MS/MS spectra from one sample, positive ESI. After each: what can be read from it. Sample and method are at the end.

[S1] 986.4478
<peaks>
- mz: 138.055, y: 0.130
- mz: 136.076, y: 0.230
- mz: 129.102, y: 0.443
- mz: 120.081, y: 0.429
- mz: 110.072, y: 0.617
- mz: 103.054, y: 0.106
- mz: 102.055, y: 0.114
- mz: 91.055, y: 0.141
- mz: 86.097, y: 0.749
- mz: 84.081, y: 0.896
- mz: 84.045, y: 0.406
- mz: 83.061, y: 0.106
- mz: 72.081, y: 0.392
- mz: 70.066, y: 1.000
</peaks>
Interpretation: By mass alone: 120.081 C8H10N+, 110.072 C5H8N3+, 86.097 C5H12N+, 84.081 C5H10N+, 70.066 C4H8N+. Commonly read as 120.081 (phenylalanine immonium), 110.072 (histidine immonium), 86.097 (leucine or isoleucine immonium), though other structures fit. No confident formula. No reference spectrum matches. Observed at 6.1 min.

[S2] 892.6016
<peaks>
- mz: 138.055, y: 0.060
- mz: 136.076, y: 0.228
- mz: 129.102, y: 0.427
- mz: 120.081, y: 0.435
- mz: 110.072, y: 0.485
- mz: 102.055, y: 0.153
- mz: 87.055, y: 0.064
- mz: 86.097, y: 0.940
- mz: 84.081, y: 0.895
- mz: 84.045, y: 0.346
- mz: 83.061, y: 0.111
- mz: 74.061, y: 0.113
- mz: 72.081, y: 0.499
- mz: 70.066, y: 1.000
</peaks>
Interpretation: By mass alone: 110.072 C5H8N3+, 86.097 C5H12N+, 84.081 C5H10N+, 72.081 C4H10N+, 70.066 C4H8N+. Commonly read as 110.072 (histidine immonium), 86.097 (leucine or isoleucine immonium), 84.081 (lysine or pipecolate immonium), though other structures fit. No confident formula. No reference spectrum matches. Observed at 6.1 min.

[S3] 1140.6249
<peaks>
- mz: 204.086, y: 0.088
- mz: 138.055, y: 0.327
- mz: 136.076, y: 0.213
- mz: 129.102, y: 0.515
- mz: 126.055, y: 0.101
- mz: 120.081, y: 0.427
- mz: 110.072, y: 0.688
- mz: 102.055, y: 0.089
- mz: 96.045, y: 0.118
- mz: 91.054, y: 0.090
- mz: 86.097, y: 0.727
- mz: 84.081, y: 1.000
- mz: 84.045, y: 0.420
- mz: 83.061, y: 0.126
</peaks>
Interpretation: By mass alone: 120.081 C8H10N+, 110.072 C5H8N3+, 86.097 C5H12N+, 84.081 C5H10N+, 84.045 C4H6NO+. Commonly read as 120.081 (phenylalanine immonium), 110.072 (histidine immonium), 86.097 (leucine or isoleucine immonium), though other structures fit. No confident formula. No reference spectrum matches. Observed at 6.0 min.

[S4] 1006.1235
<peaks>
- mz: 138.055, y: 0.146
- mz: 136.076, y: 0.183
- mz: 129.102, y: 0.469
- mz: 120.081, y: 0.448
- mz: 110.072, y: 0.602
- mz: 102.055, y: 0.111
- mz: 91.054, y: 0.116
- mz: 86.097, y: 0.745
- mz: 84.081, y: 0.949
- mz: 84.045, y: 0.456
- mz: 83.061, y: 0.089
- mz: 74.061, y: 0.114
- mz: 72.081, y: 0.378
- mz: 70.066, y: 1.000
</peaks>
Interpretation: By mass alone: 110.072 C5H8N3+, 86.097 C5H12N+, 84.081 C5H10N+, 84.045 C4H6NO+, 70.066 C4H8N+. Commonly read as 110.072 (histidine immonium), 86.097 (leucine or isoleucine immonium), 84.081 (lysine or pipecolate immonium), though other structures fit. No confident formula. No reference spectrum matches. Observed at 6.1 min.

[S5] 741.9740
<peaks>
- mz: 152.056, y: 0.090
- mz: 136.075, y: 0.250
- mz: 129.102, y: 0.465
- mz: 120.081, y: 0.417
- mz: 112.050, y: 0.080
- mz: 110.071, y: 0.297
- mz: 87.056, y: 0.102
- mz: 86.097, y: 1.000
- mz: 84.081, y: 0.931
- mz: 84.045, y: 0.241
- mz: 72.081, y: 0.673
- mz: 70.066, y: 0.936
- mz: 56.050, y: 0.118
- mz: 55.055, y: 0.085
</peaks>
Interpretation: By mass alone: 120.081 C8H10N+, 86.097 C5H12N+, 84.081 C5H10N+, 72.081 C4H10N+, 70.066 C4H8N+. Commonly read as 120.081 (phenylalanine immonium), 84.081 (lysine or pipecolate immonium), 70.066 (proline immonium), though other structures fit. No confident formula. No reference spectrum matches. Observed at 6.1 min.

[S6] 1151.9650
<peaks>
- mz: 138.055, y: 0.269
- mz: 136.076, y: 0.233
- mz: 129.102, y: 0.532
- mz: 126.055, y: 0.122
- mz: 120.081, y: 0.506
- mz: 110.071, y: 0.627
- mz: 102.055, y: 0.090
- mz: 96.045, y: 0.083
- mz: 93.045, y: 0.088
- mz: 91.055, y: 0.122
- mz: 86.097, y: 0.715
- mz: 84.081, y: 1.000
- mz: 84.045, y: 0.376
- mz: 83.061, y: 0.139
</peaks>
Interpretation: By mass alone: 120.081 C8H10N+, 110.071 C5H8N3+, 86.097 C5H12N+, 84.081 C5H10N+, 84.045 C4H6NO+. Commonly read as 120.081 (phenylalanine immonium), 110.071 (histidine immonium), 86.097 (leucine or isoleucine immonium), though other structures fit. No confident formula. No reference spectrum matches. Observed at 6.1 min.

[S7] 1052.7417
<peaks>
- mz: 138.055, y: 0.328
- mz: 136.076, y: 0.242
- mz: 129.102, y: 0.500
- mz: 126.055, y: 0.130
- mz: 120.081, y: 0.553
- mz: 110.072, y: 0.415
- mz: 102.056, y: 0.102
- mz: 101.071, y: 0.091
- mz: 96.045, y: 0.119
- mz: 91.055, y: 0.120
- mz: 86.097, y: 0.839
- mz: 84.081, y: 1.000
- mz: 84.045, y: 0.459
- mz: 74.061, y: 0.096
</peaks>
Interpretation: By mass alone: 120.081 C8H10N+, 110.072 C5H8N3+, 86.097 C5H12N+, 84.081 C5H10N+, 84.045 C4H6NO+. Commonly read as 120.081 (phenylalanine immonium), 110.072 (histidine immonium), 84.081 (lysine or pipecolate immonium), though other structures fit. No confident formula. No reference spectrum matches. Observed at 5.9 min.

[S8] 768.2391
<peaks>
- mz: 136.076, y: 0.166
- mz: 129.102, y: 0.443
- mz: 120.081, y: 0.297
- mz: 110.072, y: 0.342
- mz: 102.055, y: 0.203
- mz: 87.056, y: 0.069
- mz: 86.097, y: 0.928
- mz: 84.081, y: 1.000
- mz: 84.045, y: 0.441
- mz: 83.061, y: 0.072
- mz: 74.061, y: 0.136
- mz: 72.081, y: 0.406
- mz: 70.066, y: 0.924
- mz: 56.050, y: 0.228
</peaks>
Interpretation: By mass alone: 86.097 C5H12N+, 84.081 C5H10N+, 84.045 C4H6NO+, 72.081 C4H10N+, 70.066 C4H8N+. Commonly read as 86.097 (leucine or isoleucine immonium), 84.081 (lysine or pipecolate immonium), 84.045 (glutamate or glutamine fragment), though other structures fit. No confident formula. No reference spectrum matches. Observed at 6.1 min.

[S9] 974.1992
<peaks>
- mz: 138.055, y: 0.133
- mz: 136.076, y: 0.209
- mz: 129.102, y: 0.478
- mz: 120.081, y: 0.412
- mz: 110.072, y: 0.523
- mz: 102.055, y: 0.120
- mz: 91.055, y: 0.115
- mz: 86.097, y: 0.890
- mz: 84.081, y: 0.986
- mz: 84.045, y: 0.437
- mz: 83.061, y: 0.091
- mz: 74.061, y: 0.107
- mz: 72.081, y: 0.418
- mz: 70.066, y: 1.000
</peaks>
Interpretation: By mass alone: 110.072 C5H8N3+, 86.097 C5H12N+, 84.081 C5H10N+, 84.045 C4H6NO+, 70.066 C4H8N+. Commonly read as 110.072 (histidine immonium), 84.081 (lysine or pipecolate immonium), 84.045 (glutamate or glutamine fragment), though other structures fit. No confident formula. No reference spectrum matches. Observed at 6.0 min.

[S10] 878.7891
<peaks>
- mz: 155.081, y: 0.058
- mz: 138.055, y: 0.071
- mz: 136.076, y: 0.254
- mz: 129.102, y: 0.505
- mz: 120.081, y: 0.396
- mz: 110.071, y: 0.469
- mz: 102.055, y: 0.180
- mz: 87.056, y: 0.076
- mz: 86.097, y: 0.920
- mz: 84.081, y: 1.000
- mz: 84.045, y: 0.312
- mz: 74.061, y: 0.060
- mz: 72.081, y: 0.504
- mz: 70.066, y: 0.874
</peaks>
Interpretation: By mass alone: 110.071 C5H8N3+, 86.097 C5H12N+, 84.081 C5H10N+, 72.081 C4H10N+, 70.066 C4H8N+. Commonly read as 110.071 (histidine immonium), 86.097 (leucine or isoleucine immonium), 84.081 (lysine or pipecolate immonium), though other structures fit. No confident formula. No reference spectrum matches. Observed at 6.2 min.

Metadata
Organism: Mus musculus
MS platform: Q Exactive
Sample metadata: method: C8 column, positive mode, Q Exactive; extract: methanol-water (1:1); latitude and longitude as deposited: 35.19 N, 97.44 W; material: heart slices
Dataset: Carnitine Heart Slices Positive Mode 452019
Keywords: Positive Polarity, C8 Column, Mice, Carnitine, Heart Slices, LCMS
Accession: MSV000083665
